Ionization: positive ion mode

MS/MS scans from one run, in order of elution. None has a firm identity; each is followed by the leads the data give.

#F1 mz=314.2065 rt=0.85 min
70.0655 73 C4H8N+
72.0808 74 C4H10N+
84.0809 280 C5H10N+
86.0965 82 C5H12N+
112.1116 56 C7H14N+
114.0660 164 C4H8N3O+
149.0597 192 C9H9O2+ loss of C6H19N3O2
156.1024 49 C8H14NO2+ loss of C7H14N2O2
157.0970 47 C7H13N2O2+ loss of C8H15NO2
171.0771 65 C7H11N2O3+ loss of C8H17NO
269.1035 85
269.1859 452 C14H25N2O3+ loss of CH3NO
288.8258 46
314.2063 999 precursor
ID: Ion formula probably C15H28N3O4+. A better scan would help confirm this. Estimated probability 0.76.

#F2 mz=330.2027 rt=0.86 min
70.0654 975 C4H8N+
72.0811 185 C4H10N+
84.0808 192 C5H10N+
86.0965 338 C5H12N+
89.0708 54 C3H9N2O+
114.0659 66 C4H8N3O+
116.0707 104 C5H10NO2+
129.1024 81 C6H13N2O+
132.1017 65 C6H14NO2+ loss of C9H14N2O3
183.1491 101 C10H19N2O+ loss of C5H9NO4
200.1020 61
211.1445 107 C11H19N2O2+ loss of C4H9NO3
217.1181 999 C9H17N2O4+ loss of C6H11NO
330.2011 168 precursor
ID: Tentatively Ile-Pro-Thr, CCC(C)C(N)C(=O)N1CCCC1C(=O)NC(C(=O)O)C(C)O or a related isomer (C15H27N3O5, [M+H]+). Likely class: Carboxylic acids and derivatives. Estimated probability 0.60.
Candidates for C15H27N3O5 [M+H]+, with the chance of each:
  0.60 Ile-Pro-Thr, CCC(C)C(N)C(=O)N1CCCC1C(=O)NC(C(=O)O)C(C)O
  0.12 Leu-Pro-Thr, CC(C)CC(N)C(=O)N1CCCC1C(=O)NC(C(=O)O)C(C)O
  0.28 not listed

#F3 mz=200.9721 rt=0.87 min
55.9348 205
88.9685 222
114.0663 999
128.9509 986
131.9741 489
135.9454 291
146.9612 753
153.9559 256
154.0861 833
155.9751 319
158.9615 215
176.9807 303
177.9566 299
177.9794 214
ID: Reads as inorganic or metal-containing ion. Estimated probability 0.80.

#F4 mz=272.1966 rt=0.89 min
70.0654 216 C4H8N+
84.0808 148 C5H10N+ loss of C8H16N2O3
84.9599 182
86.0965 216 C5H12N+ loss of C8H14N2O3
100.0756 999 C5H10NO+ loss of C8H16N2O2
114.0913 152 C6H12NO+ loss of C7H14N2O2
171.1493 386 C9H19N2O+ loss of C4H7NO2
192.9104 170
212.1758 563 C11H22N3O+ loss of C2H4O2
213.1610 223
230.1868 228 C11H24N3O2+ loss of C2H2O
248.9010 150
266.9104 114
272.1967 164 precursor
ID: Tentatively N-[4-[3-acetamidopropyl(acetyl)amino]butyl]acetamide, CC(=O)NCCCCN(CCCNC(C)=O)C(C)=O (C13H25N3O3, [M+H]+). Likely class: Carboxylic acids and derivatives. Estimated probability 0.56.
Candidates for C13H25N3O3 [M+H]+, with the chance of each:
  0.56 N-[4-[3-acetamidopropyl(acetyl)amino]butyl]acetamide, CC(=O)NCCCCN(CCCNC(C)=O)C(C)=O
  0.44 not listed

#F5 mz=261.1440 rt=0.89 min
72.0811 45 C4H10N+ loss of C7H11NO5
84.0447 183 C4H6NO+ loss of C7H15NO4
84.0808 90 C5H10N+ loss of C6H11NO5
84.9598 36
86.0965 999 C5H12N+ loss of C6H9NO5
129.0665 39
130.0502 92 C5H8NO3+ loss of C6H13NO2
132.1020 549 C6H14NO2+ loss of C5H7NO3
143.1183 99 C7H15N2O+ loss of C4H6O4
172.9430 43
173.0487 35
189.1235 131 C8H17N2O3+ loss of C3H4O2
198.1125 51 C10H16NO3+ loss of CH5NO2
237.9087 105
ID: Likely gamma-Glutamylleucine, CC(C)CC(NC(=O)CCC(N)C(=O)O)C(=O)O or a close isomer (C11H20N2O5, [M+H]+). Likely class: Carboxylic acids and derivatives. Estimated probability 0.76.
Candidates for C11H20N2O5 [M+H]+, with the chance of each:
  0.18 gamma-Glutamylleucine, CC(C)CC(NC(=O)CCC(N)C(=O)O)C(=O)O
  0.17 gamma-Glu-Ile, CCC(C)C(NC(=O)CCC(N)C(=O)O)C(=O)O
  0.65 not listed

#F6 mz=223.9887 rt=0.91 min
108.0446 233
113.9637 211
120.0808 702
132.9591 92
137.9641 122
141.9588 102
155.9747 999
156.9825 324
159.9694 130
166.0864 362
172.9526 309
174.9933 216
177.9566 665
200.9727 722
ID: Reads as inorganic or metal-containing ion. Estimated probability 0.80.

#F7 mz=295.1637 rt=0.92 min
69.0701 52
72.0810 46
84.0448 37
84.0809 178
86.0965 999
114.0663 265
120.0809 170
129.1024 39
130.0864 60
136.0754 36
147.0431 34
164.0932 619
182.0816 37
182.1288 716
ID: Likely formula C15H22N2O4 ([M+H]+, ion C15H23N2O4+).

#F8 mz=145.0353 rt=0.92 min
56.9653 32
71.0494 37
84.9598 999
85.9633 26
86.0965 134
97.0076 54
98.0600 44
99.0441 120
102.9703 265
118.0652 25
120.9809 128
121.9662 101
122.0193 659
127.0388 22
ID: By mass alone: 99.0441 C5H7O2+.
